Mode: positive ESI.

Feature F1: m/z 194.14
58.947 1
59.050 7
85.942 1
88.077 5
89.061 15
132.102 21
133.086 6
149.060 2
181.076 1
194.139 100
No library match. No confident formula. Small ions: 132.102 C6H14NO2+, 89.061 C4H9O2+, 88.077 C4H10NO+. Possible markers: 89.061 (polyethylene glycol unit). RT = 7.5 min

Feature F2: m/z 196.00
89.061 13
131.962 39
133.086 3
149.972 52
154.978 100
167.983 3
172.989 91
Reads as inorganic or metal-containing ion. RT = 7.4 min

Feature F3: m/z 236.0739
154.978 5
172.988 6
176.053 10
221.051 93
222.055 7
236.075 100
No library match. No confident formula. RT = 7.6 min

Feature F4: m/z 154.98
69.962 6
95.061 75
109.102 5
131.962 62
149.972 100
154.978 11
Reads as inorganic or metal-containing ion. RT = 7.9 min

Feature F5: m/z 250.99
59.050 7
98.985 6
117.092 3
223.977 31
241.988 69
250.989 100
Reads as inorganic or metal-containing ion. RT = 7.5 min

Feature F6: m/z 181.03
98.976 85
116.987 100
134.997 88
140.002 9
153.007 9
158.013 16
Likely calcium adduct ion: CaC9H10Na+. RT = 7.9 min

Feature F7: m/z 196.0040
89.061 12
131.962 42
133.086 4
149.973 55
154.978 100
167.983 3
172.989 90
Reads as inorganic or metal-containing ion. RT = 7.8 min

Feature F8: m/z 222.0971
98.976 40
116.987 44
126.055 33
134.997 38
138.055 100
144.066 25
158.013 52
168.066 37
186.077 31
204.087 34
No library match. No confident formula. Small ions: 144.066 C6H10NO3+. RT = 7.9 min

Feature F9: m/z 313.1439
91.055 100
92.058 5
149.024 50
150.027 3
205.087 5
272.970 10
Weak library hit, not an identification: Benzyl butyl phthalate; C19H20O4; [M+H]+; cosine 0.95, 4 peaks. No confident formula. Small ions: 91.055 C7H7+. Possible markers: 91.055 (benzyl or tropylium). RT = 7.7 min

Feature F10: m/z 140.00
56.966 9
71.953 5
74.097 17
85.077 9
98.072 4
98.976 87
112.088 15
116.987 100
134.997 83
Reads as inorganic or metal-containing ion. RT = 7.6 min

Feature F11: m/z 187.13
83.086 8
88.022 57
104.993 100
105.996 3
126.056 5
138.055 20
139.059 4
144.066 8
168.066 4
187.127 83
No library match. No confident formula. RT = 7.9 min

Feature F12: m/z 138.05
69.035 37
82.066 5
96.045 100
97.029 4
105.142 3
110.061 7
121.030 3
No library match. No confident formula. RT = 7.9 min

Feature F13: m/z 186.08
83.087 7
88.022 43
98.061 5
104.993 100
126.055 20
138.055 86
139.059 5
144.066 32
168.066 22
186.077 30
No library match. No confident formula. RT = 7.9 min

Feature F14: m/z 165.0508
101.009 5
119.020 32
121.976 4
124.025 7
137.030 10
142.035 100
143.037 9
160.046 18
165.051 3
Likely magnesium adduct ion: MgC6H9N2O2+. RT = 7.5 min

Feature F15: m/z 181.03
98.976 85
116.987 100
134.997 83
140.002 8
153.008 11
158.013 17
Likely calcium adduct ion: CaC9H10Na+. RT = 7.7 min

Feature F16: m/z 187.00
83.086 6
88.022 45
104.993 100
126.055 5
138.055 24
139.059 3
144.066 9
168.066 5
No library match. No confident formula. RT = 7.8 min

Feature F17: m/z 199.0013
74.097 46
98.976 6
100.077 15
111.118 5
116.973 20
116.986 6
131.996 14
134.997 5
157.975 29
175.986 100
Reads as metal adduct ion. RT = 7.7 min

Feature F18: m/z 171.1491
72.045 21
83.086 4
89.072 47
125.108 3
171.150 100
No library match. No confident formula. Small ions: 125.108 C7H13N2+, 89.072 C3H9N2O+. RT = 7.5 min

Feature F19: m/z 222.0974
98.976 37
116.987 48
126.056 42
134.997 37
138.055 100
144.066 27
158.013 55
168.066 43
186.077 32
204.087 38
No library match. No confident formula. Small ions: 144.066 C6H10NO3+. RT = 7.7 min

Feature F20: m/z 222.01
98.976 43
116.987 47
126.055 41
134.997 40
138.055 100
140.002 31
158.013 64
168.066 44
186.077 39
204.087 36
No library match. No confident formula. RT = 7.8 min

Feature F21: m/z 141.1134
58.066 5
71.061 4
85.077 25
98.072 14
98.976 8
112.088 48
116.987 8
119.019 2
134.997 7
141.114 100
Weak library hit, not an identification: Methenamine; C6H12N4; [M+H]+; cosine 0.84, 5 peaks. No confident formula. Small ions: 112.088 C5H10N3+, 98.072 C4H8N3+, 85.077 C4H9N2+. RT = 7.9 min

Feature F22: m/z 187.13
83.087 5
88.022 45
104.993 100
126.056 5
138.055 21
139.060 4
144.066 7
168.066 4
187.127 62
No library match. No confident formula. RT = 7.7 min

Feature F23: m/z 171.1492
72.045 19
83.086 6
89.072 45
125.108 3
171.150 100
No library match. No confident formula. Small ions: 125.108 C7H13N2+, 89.072 C3H9N2O+, 83.086 C6H11+. RT = 7.8 min

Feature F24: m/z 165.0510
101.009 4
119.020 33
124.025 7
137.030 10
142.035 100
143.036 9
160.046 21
Likely magnesium adduct ion: MgC6H9N2O2+. RT = 7.8 min

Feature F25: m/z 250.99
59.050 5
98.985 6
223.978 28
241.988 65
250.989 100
Reads as inorganic or metal-containing ion. RT = 7.7 min

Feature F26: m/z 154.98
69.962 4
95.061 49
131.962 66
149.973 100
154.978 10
Reads as inorganic or metal-containing ion. RT = 7.6 min

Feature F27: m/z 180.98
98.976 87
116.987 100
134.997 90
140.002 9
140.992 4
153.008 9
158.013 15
Likely calcium adduct ion: CaC4H3N3O3+. RT = 7.7 min

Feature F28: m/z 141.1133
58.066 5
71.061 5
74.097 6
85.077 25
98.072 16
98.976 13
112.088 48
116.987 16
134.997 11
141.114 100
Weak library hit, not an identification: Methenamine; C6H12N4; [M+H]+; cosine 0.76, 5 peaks. No confident formula. Small ions: 112.088 C5H10N3+, 85.077 C4H9N2+. RT = 7.4 min

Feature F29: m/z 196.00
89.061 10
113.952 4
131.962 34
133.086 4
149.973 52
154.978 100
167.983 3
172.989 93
Reads as inorganic or metal-containing ion. RT = 7.6 min

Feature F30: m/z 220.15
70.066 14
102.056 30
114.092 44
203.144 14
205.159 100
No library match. No confident formula. Small ions: 114.092 C6H12NO+. RT = 7.4 min

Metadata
Acquired on: Q Exactive
Study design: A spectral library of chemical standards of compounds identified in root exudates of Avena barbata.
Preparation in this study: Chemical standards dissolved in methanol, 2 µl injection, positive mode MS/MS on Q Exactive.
Extract: methanol
Method: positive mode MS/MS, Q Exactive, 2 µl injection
Run type: standard
Material: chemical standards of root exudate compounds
Study: Library of exudate compounds
